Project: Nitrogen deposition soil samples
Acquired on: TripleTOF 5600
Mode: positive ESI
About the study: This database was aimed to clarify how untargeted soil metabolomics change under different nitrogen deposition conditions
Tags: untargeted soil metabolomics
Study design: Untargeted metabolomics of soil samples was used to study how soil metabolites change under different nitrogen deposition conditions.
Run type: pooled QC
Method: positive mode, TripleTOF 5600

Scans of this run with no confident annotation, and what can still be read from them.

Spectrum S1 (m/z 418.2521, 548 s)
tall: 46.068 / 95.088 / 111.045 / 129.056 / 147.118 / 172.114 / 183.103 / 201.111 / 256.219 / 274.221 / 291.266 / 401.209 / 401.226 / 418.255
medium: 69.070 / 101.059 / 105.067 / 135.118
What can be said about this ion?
Neutral losses: NH3 to 401.226. Fragments with one fitting formula: 172.114 C12H14N+, 147.118 C11H15+, 69.070 C5H9+.

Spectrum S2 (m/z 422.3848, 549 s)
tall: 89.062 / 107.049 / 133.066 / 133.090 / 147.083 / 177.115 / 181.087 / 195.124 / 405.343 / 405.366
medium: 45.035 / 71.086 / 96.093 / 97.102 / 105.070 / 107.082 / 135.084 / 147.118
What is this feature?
Likely formula C23H48O5 ([M+NH4]+, ion C23H52NO5+).

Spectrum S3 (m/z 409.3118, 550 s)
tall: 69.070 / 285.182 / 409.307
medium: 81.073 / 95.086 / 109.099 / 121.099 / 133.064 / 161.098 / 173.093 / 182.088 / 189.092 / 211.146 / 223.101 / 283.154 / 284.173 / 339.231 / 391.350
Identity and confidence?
Best ion formula, uncertain: C28H41O2+. The call may need more than this one scan.

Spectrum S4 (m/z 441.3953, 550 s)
tall: 441.392 [C27H53O4+ (precursor)]
medium: 69.071 [C5H9+] / 95.087 [C7H11+] / 97.101 [C7H13+] / 349.346 [C24H45O+] / 423.375
short: 57.072 / 71.088 / 81.071 [C6H9+] / 83.086 [C6H11+] / 97.066 / 109.101 [C8H13+] / 111.117 [C8H15+] / 121.100 [C9H13+] / 123.116 [C9H15+] / 135.117 [C10H15+] / 177.165 [C13H21+] / 331.337 [C24H43+]
What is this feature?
Ion formula C27H53O4+; adduct and structure open. Likely class: Glycerolipids.

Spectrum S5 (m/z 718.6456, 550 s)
tall: 384.326 [C26H42NO+] / 401.352 [C26H45N2O+] / 665.597 [C44H77N2O2+] / 701.620 [C44H81N2O4+]
medium: 355.300 [C25H39O+] / 683.608 [C44H79N2O3+]
What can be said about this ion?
Likely formula C44H80N2O4 ([M+NH4]+, ion C44H84N3O4+).
Ranked candidates for C44H80N2O4 [M+NH4]+: CCCCCCC(O)CCCCCCCCCCC(=O)NCc1cccc(CNC(=O)CCCCCCCCCCC(O)CCCCCC)c1 30%; CCCCCCC(O)CCCCCCCCCCC(=O)NCc1ccc(CNC(=O)CCCCCCCCCCC(O)CCCCCC)cc1 8%; not listed 62%

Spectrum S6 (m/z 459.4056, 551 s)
tall: 441.392 [C27H53O4+]
medium: 71.087 [C5H11+] / 81.071 [C6H9+] / 83.087 [C6H11+] / 85.102 [C6H13+] / 97.102 [C7H13+] / 109.102 [C8H13+] / 121.101 [C9H13+] / 135.117 [C10H15+] / 149.133 [C11H17+] / 331.336 [C24H43+] / 349.346 [C24H45O+] / 423.380
short: 69.071 [C5H9+] / 95.086 [C7H11+] / 107.087 [C8H11+] / 163.149 [C12H19+]
Annotation?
Probably MG 24:0;O, C27H54O5, as [M+H]+.

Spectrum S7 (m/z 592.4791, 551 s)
tall: 465.393 [C29H53O4+] / 483.406 [C29H55O5+] / 557.444 [C32H61O7+]
medium: 391.357 / 409.361 / 539.432 [C32H59O6+]
Annotation?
[M+NH4]+ of C32H62O8; a weak lead is bis[(2S)-2,3-dihydroxypropyl] hexacosanedioate, O=C(CCCCCCCCCCCCCCCCCCCCCCCCC(=O)OCC(O)CO)OCC(O)CO or something close to it. Likely class: Glycerolipids.
Ranked candidates for C32H62O8 [M+NH4]+: bis[(2S)-2,3-dihydroxypropyl] hexacosanedioate, O=C(CCCCCCCCCCCCCCCCCCCCCCCCC(=O)OCC(O)CO)OCC(O)CO 52%; O=C(CCCCCCCCCCCCCCCCCCCCCCCCC(=O)OC(CO)CO)OC(CO)CO (in silico) 3%; not listed 45%

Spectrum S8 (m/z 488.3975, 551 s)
tall: 95.086 [C7H11+] / 313.276 [C19H37O3+] / 453.355 [C27H49O5+]
medium: 141.092 [C8H13O2+] / 207.131 / 215.127 [C11H19O4+] / 215.139 / 327.302 / 488.398 [C27H54NO6+ (precursor)]
short: 73.031 / 91.054 [C7H7+] / 93.070 [C7H9+]
Best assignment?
Best ion formula, uncertain: C27H54NO6+.

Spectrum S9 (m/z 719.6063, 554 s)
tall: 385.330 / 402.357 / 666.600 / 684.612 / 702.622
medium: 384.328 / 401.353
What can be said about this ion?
Best ion formula, uncertain: C42H84KN2O4+. This ion alone may not settle the call.

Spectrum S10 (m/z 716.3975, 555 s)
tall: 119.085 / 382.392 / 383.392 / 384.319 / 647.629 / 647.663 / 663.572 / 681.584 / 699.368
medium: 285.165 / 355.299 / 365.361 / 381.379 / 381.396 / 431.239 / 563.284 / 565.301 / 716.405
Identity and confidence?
Neutral losses: NH3 to 699.368. Fragments with one fitting formula: 119.085 C9H11+.

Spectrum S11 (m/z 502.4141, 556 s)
tall: 109.101 [C8H13+] / 229.142 [C12H21O4+] / 313.272 [C19H37O3+] / 467.375 [C28H51O5+] / 467.408 / 485.342
medium: 67.057 / 69.073 / 135.119 / 155.106 [C9H15O2+] / 359.205 / 424.325 / 449.330 / 449.398 / 466.378 / 484.385 / 484.414 / 485.372
What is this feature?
Best ion formula, uncertain: C28H56NO6+.

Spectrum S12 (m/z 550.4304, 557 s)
tall: 163.062 [C9H9NO2+•] / 282.281 [C18H36NO+] / 284.295 [C18H38NO+] / 285.302
medium: 85.103 / 91.043 / 93.056 [C3H9O3+] / 109.102 [C8H13+] / 121.104 / 123.117 [C9H15+] / 135.121 / 145.054 / 149.135 / 195.047 / 247.243 [C18H31+] / 255.103 / 265.257 / 533.480
What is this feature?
Ion formula C29H60NO8+; adduct and structure open. This scan alone may not settle the call.

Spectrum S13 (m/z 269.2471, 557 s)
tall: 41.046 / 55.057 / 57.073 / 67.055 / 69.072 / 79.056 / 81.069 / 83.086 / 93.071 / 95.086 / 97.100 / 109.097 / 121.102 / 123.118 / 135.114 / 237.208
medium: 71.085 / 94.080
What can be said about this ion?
Ion formula C17H33O2+; adduct and structure open. This scan alone may not settle the call.

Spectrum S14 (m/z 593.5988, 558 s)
tall: 275.276 [C20H35+] / 284.296 [C18H38NO+] / 293.286 [C20H37O+] / 310.312 [C20H40NO+]
medium: 83.088 / 95.088 / 97.103 / 135.119 / 149.134
short: 109.103 / 111.119 / 121.103
Which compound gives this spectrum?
Best ion formula, uncertain: C38H77N2O2+.

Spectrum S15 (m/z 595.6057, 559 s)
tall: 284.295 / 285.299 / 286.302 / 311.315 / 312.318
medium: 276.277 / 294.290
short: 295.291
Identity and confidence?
Best ion formula, uncertain: C38H77N2O2+. The selected precursor is its M+2 isotope peak.

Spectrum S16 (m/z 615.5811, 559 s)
tall: 332.294
medium: 285.300 / 286.304 / 306.277 [C18H37NNaO+]
Best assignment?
Likely formula C38H76N2O2 ([M+Na]+, ion C38H76N2NaO2+). This ion alone may not settle the call.

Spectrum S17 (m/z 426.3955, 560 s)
tall: 293.286 [C20H37O+] / 310.313 [C20H40NO+]
medium: 57.069 [C4H9+] / 69.073 / 81.070 [C6H9+] / 81.076 / 83.086 [C6H11+] / 93.075 / 95.086 [C7H11+] / 97.102 [C7H13+] / 111.112 / 114.091 [C6H12NO+] / 117.102 / 135.116 [C10H15+] / 149.131 [C11H17+] / 275.271
short: 72.046 / 123.117 [C9H15+]
What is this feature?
Likely formula C26H51NO3 ([M+H]+, ion C26H52NO3+).

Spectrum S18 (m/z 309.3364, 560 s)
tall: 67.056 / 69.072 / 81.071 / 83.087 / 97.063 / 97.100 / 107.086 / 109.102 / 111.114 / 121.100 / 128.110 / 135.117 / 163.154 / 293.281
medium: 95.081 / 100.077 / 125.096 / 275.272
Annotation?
Fragments with one fitting formula: 109.102 C8H13+, 107.086 C8H11+, 100.077 C5H10NO+, 97.100 C7H13+, 81.071 C6H9+, 67.056 C5H7+.

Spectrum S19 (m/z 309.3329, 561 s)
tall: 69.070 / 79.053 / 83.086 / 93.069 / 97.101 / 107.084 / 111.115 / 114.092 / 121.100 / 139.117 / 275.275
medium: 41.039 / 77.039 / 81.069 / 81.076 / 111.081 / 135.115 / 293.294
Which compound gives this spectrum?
Fragments with one fitting formula: 97.101 C7H13+, 83.086 C6H11+, 77.039 C6H5+, 69.070 C5H9+, 41.039 C3H5+.

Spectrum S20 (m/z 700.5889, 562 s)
tall: 149.024 [C8H5O3+] / 384.325 [C26H42NO+] / 391.285 [C24H39O4+] / 401.353 / 665.598
medium: 167.035 [C8H7O4+] / 279.160 [C16H23O4+] / 355.299 [C25H39O+] / 683.611
short: 113.134 / 664.593
Best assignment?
Best ion formula, uncertain: C44H78NO5+.

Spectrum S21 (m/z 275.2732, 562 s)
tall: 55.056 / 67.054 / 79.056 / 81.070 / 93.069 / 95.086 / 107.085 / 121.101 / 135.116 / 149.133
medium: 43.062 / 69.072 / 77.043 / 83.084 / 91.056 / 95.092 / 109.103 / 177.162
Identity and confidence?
Fragments with one fitting formula: 149.133 C11H17+, 121.101 C9H13+, 95.086 C7H11+, 81.070 C6H9+, 67.054 C5H7+.

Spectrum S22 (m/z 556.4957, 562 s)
tall: 311.291 / 538.486 [C33H64NO4+]
medium: 264.271 [C18H34N+] / 282.280 [C18H36NO+] / 300.282 / 435.401 / 457.400 / 503.450 [C33H59O3+] / 520.461 / 520.485
short: 107.086 [C8H11+] / 121.105 / 243.211 [C18H27+] / 283.248 / 538.452
What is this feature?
Likely formula C33H65NO5 ([M+H]+, ion C33H66NO5+). Likely class: Sphingolipids.

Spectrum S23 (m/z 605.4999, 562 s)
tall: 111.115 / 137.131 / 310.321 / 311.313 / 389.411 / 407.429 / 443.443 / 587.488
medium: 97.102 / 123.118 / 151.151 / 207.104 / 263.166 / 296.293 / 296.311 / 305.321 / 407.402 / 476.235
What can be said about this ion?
Best ion formula, uncertain: C34H69O8+. This scan alone may not settle the call.

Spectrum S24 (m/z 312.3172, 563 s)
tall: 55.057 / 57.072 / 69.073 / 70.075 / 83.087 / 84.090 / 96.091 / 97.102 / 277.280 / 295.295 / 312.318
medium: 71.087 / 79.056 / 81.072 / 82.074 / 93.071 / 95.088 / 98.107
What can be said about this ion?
Neutral losses: H2O + NH3 to 277.280. Fragments with one fitting formula: 97.102 C7H13+, 93.071 C7H9+.

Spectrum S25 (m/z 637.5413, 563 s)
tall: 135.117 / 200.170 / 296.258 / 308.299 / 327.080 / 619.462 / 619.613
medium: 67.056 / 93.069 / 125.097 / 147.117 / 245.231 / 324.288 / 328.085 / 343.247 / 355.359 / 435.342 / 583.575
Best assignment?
Best ion formula, uncertain: C39H73O6+.
